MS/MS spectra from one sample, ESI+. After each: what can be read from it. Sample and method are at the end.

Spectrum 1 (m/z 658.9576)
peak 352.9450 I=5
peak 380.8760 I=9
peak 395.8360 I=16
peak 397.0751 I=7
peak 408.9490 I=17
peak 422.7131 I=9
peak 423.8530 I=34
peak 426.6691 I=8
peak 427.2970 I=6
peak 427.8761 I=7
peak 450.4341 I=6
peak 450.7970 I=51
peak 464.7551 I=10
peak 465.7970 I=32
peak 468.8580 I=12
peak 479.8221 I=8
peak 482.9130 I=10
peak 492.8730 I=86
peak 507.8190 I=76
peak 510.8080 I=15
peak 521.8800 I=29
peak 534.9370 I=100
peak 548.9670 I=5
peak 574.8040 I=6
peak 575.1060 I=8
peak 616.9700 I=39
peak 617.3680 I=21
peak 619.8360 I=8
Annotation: Reads as inorganic or metal-containing ion. Estimated probability 0.65. Elutes at 3374 s.

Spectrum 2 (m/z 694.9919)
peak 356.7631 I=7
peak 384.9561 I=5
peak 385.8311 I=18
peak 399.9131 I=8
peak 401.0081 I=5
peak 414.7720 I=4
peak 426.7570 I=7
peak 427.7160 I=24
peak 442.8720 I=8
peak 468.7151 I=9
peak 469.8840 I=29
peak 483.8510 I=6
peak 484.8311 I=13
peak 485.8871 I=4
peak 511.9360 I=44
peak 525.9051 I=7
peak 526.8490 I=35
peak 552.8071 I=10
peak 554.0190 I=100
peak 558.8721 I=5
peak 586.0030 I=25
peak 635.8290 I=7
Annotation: Reads as inorganic or metal-containing ion. Estimated probability 0.65. Elutes at 3375 s.

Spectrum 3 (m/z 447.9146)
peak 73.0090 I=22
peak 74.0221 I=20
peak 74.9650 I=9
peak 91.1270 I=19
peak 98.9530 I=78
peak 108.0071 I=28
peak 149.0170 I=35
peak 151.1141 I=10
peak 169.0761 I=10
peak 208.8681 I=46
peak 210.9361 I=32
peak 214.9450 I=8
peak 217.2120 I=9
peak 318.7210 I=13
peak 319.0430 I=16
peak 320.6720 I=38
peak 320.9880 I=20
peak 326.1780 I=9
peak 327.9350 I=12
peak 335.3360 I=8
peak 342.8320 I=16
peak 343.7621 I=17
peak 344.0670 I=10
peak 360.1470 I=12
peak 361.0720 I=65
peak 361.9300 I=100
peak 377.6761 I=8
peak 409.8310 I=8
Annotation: Unassigned. Elutes at 3375 s.

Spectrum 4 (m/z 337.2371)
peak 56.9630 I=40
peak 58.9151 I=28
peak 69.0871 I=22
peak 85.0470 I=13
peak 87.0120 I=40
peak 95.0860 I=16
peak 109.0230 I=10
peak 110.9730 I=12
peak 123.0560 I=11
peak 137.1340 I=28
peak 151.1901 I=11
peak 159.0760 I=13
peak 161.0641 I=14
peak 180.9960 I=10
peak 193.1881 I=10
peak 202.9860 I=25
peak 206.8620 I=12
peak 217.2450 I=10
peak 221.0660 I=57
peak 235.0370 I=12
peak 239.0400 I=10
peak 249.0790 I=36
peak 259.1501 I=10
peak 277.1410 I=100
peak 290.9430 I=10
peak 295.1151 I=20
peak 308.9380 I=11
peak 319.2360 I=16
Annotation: Ion formula probably C20H33O4+. Much of the strong signal is not assigned to this ion. Elutes at 3377 s.

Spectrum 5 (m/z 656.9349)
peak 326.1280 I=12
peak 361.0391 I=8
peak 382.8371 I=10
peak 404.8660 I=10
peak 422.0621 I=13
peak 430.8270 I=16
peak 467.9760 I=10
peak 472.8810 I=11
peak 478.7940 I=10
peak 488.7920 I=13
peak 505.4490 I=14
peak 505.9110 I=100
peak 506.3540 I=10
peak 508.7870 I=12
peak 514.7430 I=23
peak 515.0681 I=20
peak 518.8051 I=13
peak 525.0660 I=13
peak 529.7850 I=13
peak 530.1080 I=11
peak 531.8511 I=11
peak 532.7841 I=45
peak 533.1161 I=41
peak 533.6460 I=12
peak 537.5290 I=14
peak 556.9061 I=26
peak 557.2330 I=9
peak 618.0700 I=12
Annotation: Reads as inorganic or metal-containing ion. Estimated probability 0.65. Elutes at 3377 s.

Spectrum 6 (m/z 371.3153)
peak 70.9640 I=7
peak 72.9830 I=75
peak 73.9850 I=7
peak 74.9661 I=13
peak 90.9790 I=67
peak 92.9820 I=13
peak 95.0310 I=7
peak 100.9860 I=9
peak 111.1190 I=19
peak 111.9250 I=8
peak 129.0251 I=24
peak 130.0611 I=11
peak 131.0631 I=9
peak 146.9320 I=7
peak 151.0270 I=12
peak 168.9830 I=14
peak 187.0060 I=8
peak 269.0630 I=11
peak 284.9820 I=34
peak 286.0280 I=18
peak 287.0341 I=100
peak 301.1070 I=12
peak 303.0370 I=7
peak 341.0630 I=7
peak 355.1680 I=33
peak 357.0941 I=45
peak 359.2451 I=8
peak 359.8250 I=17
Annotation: Ion formula probably C22H43O4+. Much of the strong signal is not assigned to this ion. Elutes at 3377 s.

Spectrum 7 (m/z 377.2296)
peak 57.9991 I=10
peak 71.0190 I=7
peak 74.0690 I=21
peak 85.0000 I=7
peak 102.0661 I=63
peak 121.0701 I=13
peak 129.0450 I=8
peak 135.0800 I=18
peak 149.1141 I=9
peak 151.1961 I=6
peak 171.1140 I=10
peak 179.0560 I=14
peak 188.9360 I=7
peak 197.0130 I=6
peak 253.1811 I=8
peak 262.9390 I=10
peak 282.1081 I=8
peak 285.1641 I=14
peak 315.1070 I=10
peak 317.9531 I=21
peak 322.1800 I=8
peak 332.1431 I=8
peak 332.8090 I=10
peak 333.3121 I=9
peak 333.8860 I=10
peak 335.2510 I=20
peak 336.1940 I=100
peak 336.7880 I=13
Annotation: No annotation. Elutes at 3377 s.

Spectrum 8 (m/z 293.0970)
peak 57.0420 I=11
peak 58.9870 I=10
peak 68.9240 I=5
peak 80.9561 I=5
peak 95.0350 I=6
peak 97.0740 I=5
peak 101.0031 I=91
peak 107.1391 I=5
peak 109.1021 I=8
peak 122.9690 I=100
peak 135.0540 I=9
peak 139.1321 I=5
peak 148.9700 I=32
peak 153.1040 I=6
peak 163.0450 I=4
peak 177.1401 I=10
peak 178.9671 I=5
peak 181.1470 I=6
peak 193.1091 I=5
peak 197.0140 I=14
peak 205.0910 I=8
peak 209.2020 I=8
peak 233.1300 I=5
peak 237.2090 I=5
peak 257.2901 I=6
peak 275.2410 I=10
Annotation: Composition C19H14FO2+; not identified further. This scan alone may not settle the call. Elutes at 3378 s.

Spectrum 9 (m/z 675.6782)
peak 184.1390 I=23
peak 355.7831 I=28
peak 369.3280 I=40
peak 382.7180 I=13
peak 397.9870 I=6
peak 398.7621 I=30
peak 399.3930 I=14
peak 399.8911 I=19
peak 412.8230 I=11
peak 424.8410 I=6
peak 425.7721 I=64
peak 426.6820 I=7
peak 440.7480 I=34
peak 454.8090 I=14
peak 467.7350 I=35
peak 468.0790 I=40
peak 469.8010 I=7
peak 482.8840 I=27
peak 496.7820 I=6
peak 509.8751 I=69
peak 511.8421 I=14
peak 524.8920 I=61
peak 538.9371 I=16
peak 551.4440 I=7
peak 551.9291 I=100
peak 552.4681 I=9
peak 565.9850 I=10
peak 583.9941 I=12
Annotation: Reads as inorganic or metal-containing ion. Estimated probability 0.65. Elutes at 3378 s.

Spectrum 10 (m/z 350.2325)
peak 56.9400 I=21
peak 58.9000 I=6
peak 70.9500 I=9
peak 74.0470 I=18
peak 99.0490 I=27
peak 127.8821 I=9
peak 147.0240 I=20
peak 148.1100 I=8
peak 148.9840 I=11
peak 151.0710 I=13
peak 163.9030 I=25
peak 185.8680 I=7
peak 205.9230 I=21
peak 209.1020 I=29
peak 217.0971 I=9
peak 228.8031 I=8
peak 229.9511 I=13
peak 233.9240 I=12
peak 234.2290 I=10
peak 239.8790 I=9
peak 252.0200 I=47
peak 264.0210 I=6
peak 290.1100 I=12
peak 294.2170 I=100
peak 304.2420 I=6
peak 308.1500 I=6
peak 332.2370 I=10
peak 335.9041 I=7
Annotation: Ion formula probably C20H32NO4+. Much of the strong signal is not assigned to this ion. Elutes at 3378 s.

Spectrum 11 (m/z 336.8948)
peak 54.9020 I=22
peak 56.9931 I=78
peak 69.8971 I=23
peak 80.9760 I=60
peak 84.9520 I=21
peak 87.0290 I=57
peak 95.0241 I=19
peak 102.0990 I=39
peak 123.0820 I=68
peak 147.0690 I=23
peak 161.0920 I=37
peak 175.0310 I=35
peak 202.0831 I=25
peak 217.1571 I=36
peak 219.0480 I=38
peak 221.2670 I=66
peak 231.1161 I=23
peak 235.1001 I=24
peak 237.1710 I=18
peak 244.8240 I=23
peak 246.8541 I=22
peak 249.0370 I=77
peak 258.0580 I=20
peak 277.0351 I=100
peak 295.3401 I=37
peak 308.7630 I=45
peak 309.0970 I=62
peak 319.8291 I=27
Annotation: No confident match or formula. Elutes at 3378 s.

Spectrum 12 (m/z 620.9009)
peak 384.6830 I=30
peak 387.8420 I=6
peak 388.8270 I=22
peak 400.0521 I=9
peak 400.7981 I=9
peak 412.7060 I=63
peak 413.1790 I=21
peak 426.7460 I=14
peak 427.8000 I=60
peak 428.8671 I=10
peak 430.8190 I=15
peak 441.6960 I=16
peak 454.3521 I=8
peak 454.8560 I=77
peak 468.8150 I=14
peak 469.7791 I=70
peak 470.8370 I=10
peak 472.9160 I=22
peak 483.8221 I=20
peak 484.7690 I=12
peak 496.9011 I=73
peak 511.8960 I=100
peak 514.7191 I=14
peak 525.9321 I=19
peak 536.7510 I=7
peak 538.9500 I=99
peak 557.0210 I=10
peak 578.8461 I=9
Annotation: Reads as inorganic or metal-containing ion. Estimated probability 0.65. Elutes at 3380 s.

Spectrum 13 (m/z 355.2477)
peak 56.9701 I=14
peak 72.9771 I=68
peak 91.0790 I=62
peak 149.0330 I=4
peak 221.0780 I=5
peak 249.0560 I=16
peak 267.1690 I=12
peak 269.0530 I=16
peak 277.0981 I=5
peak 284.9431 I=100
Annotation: Ion formula probably C20H35O5+. This ion alone may not settle the call. Much of the strong signal is not assigned to this ion. Elutes at 3380 s.

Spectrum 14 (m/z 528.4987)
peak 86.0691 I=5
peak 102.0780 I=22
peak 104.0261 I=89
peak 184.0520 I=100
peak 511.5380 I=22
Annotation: Ion formula probably C32H66NO4+. Elutes at 3380 s.

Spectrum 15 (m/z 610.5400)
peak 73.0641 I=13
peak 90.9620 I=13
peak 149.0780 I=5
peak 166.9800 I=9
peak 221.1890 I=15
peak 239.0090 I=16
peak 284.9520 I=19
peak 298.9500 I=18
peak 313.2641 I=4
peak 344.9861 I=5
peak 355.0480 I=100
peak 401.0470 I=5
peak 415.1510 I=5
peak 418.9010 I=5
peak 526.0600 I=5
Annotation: Ion formula probably C37H72NO5+. This scan alone may not settle the call. Much of the strong signal is not assigned to this ion. Elutes at 3380 s.

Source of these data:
Organism or sample type: Homo sapiens
Instrument: Orbitrap Eclipse
Preparation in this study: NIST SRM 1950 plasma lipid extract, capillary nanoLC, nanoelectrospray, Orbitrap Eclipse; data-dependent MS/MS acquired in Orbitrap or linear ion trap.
Method: MS/MS in quadrupole linear ion trap
Material: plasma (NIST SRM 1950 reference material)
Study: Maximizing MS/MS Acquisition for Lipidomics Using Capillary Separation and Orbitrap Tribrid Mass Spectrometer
Keywords: lipidomics, nanoLC, tribrid instrument
Accession: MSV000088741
